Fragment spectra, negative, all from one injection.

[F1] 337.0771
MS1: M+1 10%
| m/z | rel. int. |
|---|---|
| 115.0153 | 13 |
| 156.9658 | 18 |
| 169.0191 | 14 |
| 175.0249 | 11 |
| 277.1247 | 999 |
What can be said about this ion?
Ion formula C12H17O11-; adduct and structure open. A better scan would help confirm this. Some main peaks are unassigned, so the spectrum may be mixed. It comes off at 837 s. CE 35.

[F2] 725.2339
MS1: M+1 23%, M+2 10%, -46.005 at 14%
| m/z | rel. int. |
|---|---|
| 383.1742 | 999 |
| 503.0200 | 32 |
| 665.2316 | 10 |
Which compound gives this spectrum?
Best ion formula, uncertain: C26H45O23-. A better scan would help confirm this. It comes off at 843 s. CE 35.

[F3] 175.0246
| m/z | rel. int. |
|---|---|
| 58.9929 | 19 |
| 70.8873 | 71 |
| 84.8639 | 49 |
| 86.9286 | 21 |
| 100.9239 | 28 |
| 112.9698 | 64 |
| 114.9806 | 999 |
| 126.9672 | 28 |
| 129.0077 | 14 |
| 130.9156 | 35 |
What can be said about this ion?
Ion formula C6H7O6-; adduct and structure open. A better scan would help confirm this. Some main peaks are unassigned, so the spectrum may be mixed. The spectrum may be mixed. It comes off at 847 s. CE 35.

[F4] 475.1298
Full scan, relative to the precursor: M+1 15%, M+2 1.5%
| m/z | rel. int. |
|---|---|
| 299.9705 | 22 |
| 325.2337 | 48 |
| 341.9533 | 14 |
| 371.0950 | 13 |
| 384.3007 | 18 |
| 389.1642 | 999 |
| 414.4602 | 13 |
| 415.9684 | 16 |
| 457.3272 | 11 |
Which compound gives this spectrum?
Tentative formulas, best first: C27H24FN2OS2- (61% of fragment height). It comes off at 848 s. CE 35.

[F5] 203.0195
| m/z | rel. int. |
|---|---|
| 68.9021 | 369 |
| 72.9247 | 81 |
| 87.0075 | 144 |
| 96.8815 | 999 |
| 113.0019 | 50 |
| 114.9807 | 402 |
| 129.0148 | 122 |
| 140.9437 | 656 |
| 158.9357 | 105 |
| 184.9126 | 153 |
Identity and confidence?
Reads as inorganic or metal-containing ion. It comes off at 852 s. CE 35.

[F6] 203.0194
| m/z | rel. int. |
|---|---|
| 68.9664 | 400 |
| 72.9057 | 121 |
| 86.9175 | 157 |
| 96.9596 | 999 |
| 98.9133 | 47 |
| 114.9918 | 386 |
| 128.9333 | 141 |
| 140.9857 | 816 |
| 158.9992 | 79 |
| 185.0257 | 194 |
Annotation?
Reads as inorganic or metal-containing ion. The spectrum may be mixed. It comes off at 853 s. CE 35.

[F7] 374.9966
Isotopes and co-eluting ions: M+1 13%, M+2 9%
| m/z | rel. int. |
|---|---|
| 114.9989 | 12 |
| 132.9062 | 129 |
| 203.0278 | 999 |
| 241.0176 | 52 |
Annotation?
Reads as inorganic or metal-containing ion. A better scan would help confirm this. It comes off at 862 s. CE 35.

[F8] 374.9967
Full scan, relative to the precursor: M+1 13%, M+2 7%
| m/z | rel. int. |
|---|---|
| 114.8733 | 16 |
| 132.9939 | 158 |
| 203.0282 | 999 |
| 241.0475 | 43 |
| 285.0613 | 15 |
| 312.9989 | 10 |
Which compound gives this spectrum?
Reads as inorganic or metal-containing ion. A better scan would help confirm this. It comes off at 863 s. CE 35.

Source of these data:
Listed for the study as a whole: Petroselinum crispum, blank sample
MS platform: LTQ-FT (Thermo Fisher Scientific)
Sample: treatment: cultivation shelf grown; organism: Petroselinum crispum; tissue: shoot
Data set: LC-MS analysis of parsley
